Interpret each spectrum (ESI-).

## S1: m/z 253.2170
[55.5781,0.10]
[209.1546,0.70] <C13H21O2- loss of C3H8>
[253.2163,1.00] <C16H29O2- (precursor)>
Result: The ion is C16H29O2-. This scan alone may not settle the call. The spectrum may be mixed. tR 13.1 min. Collision energy 30.

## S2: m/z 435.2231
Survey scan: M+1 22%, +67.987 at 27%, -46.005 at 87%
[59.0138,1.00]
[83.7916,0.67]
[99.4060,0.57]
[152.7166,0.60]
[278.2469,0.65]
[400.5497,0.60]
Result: Best ion formula, uncertain: C20H35O10-. This scan alone may not settle the call. Some main peaks are unassigned, so the spectrum may be mixed. tR 13.1 min. Collision energy 30.

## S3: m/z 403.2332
[59.0139,1.00] <C2H3O2->
[97.0657,0.24] <C6H9O->
[113.0611,0.16] <C6H9O2->
Result: The ion is C20H35O8-. The spectrum may be mixed. tR 13.1 min. Collision energy 30.

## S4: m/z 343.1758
[59.0140,1.00] <C2H3O2->
[151.7234,0.28]
Result: The ion is C17H27O7-. This scan alone may not settle the call. The spectrum may be mixed. tR 13.1 min. Collision energy 30.

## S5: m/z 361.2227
[59.0139,1.00] <C2H3O2->
[79.3124,0.27]
[84.3250,0.24]
[91.3287,0.28]
[99.0446,0.24] <C5H7O2->
Result: The ion is C18H33O7-. The spectrum may be mixed. tR 13.1 min. Collision energy 30.

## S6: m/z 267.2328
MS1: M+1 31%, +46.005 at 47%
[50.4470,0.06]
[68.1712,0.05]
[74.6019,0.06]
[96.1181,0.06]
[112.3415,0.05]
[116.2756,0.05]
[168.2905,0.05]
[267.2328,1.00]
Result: Best ion formula, uncertain: C17H31O2-. This scan alone may not settle the call. tR 13.1 min. Collision energy 30.

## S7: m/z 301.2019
[57.0347,0.25] <C3H5O->
[59.0137,1.00] <C2H3O2->
[87.0089,0.38] <C3H3O3->
[163.9543,0.18]
Result: Best ion formula, uncertain: C16H29O5-. The spectrum may be mixed. tR 13.1 min. Collision energy 30.

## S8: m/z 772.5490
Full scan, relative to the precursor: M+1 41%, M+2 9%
[152.9968,0.03]
[168.0061,0.03]
[250.9776,0.02]
[269.2481,0.14] <C17H33O2->
[280.2392,0.03]
[281.2487,1.00] <C18H33O2->
[282.2520,0.26]
[283.2636,0.28] <C18H35O2->
[295.2645,0.25] <C19H35O2->
[772.5499,0.33] <C42H79NO9P- (precursor)>
Result: Best ion formula, uncertain: C42H79NO9P-. tR 13.1 min. Collision energy 30.

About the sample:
Species: Caenorhabditis elegans
MS platform: Thermo Orbitrap ID-X Tribrid
Preparation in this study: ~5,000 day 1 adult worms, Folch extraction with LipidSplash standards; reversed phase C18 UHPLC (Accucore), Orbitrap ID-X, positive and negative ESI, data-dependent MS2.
Genotype: wild type
Method: negative mode lipidomics, C18
Time: day 1 adult
Medium: NGM plates with OP50, 51 mM NaCl
Material: whole worms (day 1 adults)
Study: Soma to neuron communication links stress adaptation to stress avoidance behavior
